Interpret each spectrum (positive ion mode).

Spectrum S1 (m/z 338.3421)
43.0543 29 C3H7+
55.0542 26 C4H7+
57.0331 18 C3H5O+
57.0706 43 C4H9+
69.0697 100 C5H9+
71.0856 23 C5H11+
81.0702 37 C6H9+
83.0859 85 C6H11+
85.1005 40 C6H13+
86.0595 46 C4H8NO+
86.0950 22
93.0692 30 C7H9+
95.0847 27 C7H11+
97.0625 17
97.1007 69 C7H13+
100.0759 40 C5H10NO+
107.0854 34 C8H11+
109.1001 49 C8H13+
111.0800 19 C7H11O+
111.1155 35
121.1022 31
128.1069 29 C7H14NO+
135.1167 40 C10H15+
139.1089 28
149.1324 43 C11H17+ (C11H27NO lost)
163.1484 17 C12H19+ (C10H25NO lost)
303.2992 23
338.3390 29 C22H44NO+ precursor
Annotation: Tentatively the lipid FA 22:1 amide (C22H43NO, [M+H]+).

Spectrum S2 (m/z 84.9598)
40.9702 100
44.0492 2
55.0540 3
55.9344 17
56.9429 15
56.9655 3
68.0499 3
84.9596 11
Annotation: Likely inorganic or metal-containing ion.

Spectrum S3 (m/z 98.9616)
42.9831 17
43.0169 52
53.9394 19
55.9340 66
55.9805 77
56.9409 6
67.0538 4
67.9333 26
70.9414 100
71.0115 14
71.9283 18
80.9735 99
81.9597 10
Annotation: Likely inorganic or metal-containing ion.

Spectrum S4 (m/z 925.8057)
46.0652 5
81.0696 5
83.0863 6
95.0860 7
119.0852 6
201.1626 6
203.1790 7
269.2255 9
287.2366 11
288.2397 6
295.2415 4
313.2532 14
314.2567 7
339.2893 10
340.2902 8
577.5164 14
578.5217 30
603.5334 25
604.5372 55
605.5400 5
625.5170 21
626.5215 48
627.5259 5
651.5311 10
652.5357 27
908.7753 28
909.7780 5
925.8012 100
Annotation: The ion is C59H106NO6+. The selected precursor is its M+1 isotope peak.

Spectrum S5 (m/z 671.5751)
97.0998 1
303.2289 15 C18H32NaO2+
304.2303 1
369.3527 1
671.5731 100 C45H76NaO2+ precursor
Annotation: Tentatively the lipid CE 18:2 (C45H76O2, [M+Na]+).

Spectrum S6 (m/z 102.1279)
41.0386 2
44.0496 6 C2H6N+ (C4H10 lost)
46.0290 4
46.0656 31 C2H8N+ (C4H8 lost)
56.9331 2
57.0704 2
58.0652 100 C3H8N+ (C3H8 lost)
60.0318 2
68.9352 2
72.0807 7 C4H10N+ (C2H6 lost)
73.9372 3
74.0961 37 C4H12N+ (C2H4 lost)
102.1272 34 C6H16N+ precursor
Annotation: Likely Triethylamine, CCN(CC)CC (C6H15N, [M+H]+). Likely class: Organonitrogen compounds.
Possible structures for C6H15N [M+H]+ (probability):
Triethylamine, CCN(CC)CC, p=80%
none of these, p=20%

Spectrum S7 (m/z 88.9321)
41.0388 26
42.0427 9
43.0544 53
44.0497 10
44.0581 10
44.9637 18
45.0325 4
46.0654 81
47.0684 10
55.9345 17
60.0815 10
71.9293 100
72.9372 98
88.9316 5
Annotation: Reads as iron adduct ion (FeHO2+).

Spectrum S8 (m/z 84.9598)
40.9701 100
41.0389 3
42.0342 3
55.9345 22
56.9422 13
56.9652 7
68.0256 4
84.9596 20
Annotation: Likely inorganic or metal-containing ion.

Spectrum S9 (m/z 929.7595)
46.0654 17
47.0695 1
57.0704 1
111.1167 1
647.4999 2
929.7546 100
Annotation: The ion is C59H102NaO6+. Another ion of the same compound would help confirm this.

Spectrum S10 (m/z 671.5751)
149.1326 1
303.2289 14 C18H32NaO2+
304.2329 1
369.3495 1
671.5723 100 C45H76NaO2+ precursor
Annotation: Tentatively the lipid CE 18:2 (C45H76O2, [M+Na]+).

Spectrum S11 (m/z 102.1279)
41.0393 10 C3H5+ (C3H11N lost)
44.0505 12
46.0657 37 C2H8N+ (C4H8 lost)
57.0697 5 C4H9+ (C2H7N lost)
58.0655 100 C3H8N+ (C3H8 lost)
72.0812 9 C4H10N+ (C2H6 lost)
72.9365 5
73.9371 4
74.0963 33 C4H12N+ (C2H4 lost)
102.1276 23 C6H16N+ precursor
Annotation: Likely Triethylamine, CCN(CC)CC (C6H15N, [M+H]+).
Possible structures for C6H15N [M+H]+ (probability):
Triethylamine, CCN(CC)CC, p=80%
none of these, p=20%

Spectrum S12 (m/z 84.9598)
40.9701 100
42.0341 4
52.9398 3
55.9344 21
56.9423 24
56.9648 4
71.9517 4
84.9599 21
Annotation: Likely inorganic or metal-containing ion.

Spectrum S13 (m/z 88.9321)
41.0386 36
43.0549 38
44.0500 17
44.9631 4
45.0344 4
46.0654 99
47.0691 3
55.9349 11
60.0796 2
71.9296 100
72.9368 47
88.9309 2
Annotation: Reads as iron adduct ion (FeHO2+).

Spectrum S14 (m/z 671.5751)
46.0657 1
95.0847 1 C7H11+
119.0863 1
146.0163 1
165.1627 1
177.1148 1
247.2300 1
303.2305 14 C20H31O2+
304.2329 1
369.3516 1 C27H45+
671.5730 100 C45H76NaO2+ precursor
Annotation: Tentatively the lipid CE 18:2 (C45H76O2, [M+Na]+). A better scan would help confirm this.

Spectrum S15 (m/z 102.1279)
41.0395 9 C3H5+ (C3H11N lost)
42.0332 2
43.0538 4
44.0498 17 C2H6N+ (C4H10 lost)
46.0654 61 C2H8N+ (C4H8 lost)
56.9350 4
57.0704 16 C4H9+ (C2H7N lost)
58.0653 100 C3H8N+ (C3H8 lost)
67.9341 3
71.9517 4
72.0435 5
72.0815 31 C4H10N+ (C2H6 lost)
73.9364 9
74.0963 57 C4H12N+ (C2H4 lost)
83.9293 3
87.0673 5
102.1275 42 C6H16N+ precursor
Annotation: Likely Triethylamine, CCN(CC)CC (C6H15N, [M+H]+). Likely class: Organonitrogen compounds.
Possible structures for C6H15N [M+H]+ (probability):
Triethylamine, CCN(CC)CC, p=80%
none of these, p=20%

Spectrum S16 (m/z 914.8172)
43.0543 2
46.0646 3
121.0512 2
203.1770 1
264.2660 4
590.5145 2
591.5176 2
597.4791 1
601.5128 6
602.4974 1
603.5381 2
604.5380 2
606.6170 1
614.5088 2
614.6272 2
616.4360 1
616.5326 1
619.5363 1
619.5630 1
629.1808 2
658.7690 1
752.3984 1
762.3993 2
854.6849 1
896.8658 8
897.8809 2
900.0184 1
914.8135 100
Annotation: Best ion formula, uncertain: C58H108NO6+.

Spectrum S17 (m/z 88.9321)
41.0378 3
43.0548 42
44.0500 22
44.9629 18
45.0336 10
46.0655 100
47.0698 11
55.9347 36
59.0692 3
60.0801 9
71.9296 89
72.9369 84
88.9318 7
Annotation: Reads as iron adduct ion (FeHO2+).

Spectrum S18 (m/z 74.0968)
44.0498 26 C2H6N+ (C2H6 lost)
46.0656 100 C2H8N+ (C2H4 lost)
74.0965 18 C4H12N+ precursor
Annotation: The ion is C4H12N+.

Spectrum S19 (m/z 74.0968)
44.0500 30 C2H6N+ (C2H6 lost)
45.0577 7
46.0656 100 C2H8N+ (C2H4 lost)
74.0967 12 C4H12N+ precursor
Annotation: The ion is C4H12N+. Likely class: Organonitrogen compounds. A better scan would help confirm this.

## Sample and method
Organism: Homo sapiens
Acquired on: 6545 Q-TOF LC/MS
Sample: dose: 40 uL injection
Title: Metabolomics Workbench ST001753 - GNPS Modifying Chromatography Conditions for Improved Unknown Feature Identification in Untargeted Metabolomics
